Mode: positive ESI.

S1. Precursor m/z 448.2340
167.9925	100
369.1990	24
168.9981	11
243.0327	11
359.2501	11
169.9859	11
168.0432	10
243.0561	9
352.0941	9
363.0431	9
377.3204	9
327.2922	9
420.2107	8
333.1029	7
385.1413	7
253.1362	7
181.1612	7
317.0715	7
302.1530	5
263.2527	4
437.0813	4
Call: Ion C25H38NO2S2+, likely [M+H]+ of C25H37NO2S2; structure open. This scan alone may not settle the call. Elutes at 9.0 min.
Candidates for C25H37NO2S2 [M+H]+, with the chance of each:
14% CCCCCCC(O)CC=CCCCCCCCC(=O)Sc1nc2ccccc2s1 (in silico)
86% something else

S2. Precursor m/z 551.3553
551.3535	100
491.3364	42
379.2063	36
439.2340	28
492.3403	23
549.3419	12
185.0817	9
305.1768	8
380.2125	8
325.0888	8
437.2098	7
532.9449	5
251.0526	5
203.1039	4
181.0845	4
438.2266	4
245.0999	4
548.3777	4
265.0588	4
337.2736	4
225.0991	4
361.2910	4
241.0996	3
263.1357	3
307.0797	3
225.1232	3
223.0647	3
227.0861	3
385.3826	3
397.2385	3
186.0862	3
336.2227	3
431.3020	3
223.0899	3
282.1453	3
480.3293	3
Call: Tentative composition C29H52NaO8+. This scan alone may not settle the call. Elutes at 9.0 min.

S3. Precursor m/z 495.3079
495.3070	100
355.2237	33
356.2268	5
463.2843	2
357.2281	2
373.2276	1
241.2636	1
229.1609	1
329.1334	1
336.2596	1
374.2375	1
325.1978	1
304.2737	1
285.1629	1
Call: Tentative composition C29H44NaO5+. This ion alone may not settle the call. Elutes at 8.7 min.

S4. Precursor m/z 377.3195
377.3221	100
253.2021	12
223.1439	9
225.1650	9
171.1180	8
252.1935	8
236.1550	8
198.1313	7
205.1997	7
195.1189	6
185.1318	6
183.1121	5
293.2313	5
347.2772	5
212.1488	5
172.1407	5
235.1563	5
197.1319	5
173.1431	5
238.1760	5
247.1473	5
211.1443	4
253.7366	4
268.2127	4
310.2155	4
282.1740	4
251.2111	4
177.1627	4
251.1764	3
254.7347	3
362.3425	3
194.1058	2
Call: Ion C28H41+, likely [M+H-2H2O]+ of C28H44O2; structure open. Elutes at 8.8 min.

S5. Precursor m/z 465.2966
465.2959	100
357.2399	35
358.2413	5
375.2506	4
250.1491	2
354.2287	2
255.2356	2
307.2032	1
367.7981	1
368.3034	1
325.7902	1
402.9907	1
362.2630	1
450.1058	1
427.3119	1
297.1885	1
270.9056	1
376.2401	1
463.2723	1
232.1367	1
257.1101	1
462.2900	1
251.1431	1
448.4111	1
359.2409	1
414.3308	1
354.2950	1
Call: Tentative composition C28H42NaO4+. This ion alone may not settle the call. Elutes at 8.7 min.

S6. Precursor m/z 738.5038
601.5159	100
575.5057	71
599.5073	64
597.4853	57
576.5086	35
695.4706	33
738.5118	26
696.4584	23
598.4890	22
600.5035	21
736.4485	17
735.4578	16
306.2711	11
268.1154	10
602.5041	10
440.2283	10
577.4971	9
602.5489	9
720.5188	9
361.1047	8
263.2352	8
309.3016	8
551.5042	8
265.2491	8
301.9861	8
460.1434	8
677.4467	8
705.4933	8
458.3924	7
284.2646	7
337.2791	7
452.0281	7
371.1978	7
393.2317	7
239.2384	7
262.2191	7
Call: Mass differences fit C3H6 to 696.4584, C2H8NO4P to 597.4853. Fragments: 696.4584 C36H68NNaO8P+, 601.5159 C37H70NaO4+, 575.5057 C37H67O4+. Ion C39H74NNaO8P+, likely [M+Na]+ of C39H74NO8P; structure open. Likely class: Glycerophospholipids. Elutes at 8.8 min.

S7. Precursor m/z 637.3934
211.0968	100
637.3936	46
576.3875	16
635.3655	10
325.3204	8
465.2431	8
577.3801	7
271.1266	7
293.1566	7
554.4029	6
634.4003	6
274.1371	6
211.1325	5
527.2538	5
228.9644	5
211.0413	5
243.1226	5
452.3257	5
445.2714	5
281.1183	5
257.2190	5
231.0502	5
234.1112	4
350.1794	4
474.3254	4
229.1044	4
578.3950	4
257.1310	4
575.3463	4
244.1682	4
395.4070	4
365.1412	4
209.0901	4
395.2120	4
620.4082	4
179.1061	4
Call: Tentative composition C35H57O10+. Elutes at 8.9 min.

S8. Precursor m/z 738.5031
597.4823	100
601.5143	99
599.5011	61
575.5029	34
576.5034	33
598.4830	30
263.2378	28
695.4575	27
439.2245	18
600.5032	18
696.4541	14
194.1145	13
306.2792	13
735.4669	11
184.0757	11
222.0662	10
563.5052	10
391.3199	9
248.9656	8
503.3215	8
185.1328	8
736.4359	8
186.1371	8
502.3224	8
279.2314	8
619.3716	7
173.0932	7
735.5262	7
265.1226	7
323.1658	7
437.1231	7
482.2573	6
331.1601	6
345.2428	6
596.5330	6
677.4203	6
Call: Mass differences fit C3H6 to 696.4541, C2H8NO4P to 597.4823. Tentative composition C41H73NO8P+. Elutes at 8.8 min.

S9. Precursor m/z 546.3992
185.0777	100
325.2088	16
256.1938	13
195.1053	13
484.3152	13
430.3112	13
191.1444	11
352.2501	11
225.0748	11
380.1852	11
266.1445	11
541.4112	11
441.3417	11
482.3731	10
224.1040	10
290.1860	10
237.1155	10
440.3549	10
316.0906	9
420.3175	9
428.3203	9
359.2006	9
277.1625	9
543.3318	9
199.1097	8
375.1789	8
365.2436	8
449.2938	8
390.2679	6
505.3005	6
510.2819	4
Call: Tentative composition C29H56NO8+. This ion alone may not settle the call. Much of the strong signal is not assigned to this ion. Elutes at 8.9 min.

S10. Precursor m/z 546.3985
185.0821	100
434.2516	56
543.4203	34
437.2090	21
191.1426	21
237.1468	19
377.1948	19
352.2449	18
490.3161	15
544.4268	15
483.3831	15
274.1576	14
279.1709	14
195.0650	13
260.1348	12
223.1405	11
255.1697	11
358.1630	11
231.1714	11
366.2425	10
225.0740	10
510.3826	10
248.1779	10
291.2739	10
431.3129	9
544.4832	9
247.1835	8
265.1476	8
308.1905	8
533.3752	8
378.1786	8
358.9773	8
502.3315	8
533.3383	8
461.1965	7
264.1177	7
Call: Tentative composition C29H56NO8+. This ion alone may not settle the call. Elutes at 9.0 min.

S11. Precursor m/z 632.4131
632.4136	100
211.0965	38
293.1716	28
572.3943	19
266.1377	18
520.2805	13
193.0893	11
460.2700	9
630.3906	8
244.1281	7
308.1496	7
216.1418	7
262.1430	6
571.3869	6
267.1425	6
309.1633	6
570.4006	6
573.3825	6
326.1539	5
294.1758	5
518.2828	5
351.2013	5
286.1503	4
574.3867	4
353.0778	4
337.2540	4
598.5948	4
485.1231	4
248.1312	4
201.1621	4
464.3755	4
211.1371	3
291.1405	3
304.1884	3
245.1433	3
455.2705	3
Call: Mass differences fit C2H4O2 to 572.3943. Tentative composition C36H58NO8+. This scan alone may not settle the call. Elutes at 9.0 min.

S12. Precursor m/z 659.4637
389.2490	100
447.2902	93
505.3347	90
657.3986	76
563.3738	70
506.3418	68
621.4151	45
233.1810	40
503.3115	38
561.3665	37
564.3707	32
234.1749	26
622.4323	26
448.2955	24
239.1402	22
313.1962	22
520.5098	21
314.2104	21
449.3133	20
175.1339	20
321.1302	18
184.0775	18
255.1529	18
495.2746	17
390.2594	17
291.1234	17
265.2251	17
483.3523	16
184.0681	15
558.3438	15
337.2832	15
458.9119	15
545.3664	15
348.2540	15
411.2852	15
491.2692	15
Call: Tentative composition C36H68O8P+. This ion alone may not settle the call. Elutes at 8.8 min.

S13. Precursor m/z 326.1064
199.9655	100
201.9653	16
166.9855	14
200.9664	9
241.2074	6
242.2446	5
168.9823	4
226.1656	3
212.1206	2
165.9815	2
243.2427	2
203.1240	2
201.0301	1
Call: Tentative composition C16H24NS3+. Elutes at 8.9 min.

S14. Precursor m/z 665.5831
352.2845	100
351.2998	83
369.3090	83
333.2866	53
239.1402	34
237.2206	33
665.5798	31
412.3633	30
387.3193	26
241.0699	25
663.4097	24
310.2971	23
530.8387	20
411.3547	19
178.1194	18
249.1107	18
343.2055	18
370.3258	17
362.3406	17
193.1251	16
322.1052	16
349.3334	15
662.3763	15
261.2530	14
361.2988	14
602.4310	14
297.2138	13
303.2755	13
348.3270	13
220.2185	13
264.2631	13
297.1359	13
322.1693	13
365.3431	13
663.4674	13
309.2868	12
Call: Main product ions: 352.2845 C21H38NO3+, 351.2998 C21H39N2O2+, 237.2206 C16H29O+. Tentative composition C40H77N2O5+. Elutes at 8.8 min.

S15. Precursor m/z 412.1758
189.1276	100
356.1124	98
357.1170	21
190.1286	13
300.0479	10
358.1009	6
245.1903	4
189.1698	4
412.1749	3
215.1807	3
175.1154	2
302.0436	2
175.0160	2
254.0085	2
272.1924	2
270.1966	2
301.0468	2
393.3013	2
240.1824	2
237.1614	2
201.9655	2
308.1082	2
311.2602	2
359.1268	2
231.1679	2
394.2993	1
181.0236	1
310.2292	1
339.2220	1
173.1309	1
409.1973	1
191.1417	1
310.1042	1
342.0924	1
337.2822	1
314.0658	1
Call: Likely metal adduct ion. Elutes at 9.0 min.

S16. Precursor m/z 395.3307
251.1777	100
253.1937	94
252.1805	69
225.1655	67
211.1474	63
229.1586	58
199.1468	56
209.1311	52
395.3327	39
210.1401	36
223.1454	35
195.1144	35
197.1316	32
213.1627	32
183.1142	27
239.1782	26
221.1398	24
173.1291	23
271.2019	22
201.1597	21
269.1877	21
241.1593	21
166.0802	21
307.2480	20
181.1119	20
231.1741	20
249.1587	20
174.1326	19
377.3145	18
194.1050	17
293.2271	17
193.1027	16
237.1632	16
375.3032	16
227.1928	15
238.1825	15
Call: Composition C28H43O+; not identified further. This scan alone may not settle the call. Elutes at 8.8 min.

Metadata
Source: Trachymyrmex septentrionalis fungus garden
MS platform: maXis
Run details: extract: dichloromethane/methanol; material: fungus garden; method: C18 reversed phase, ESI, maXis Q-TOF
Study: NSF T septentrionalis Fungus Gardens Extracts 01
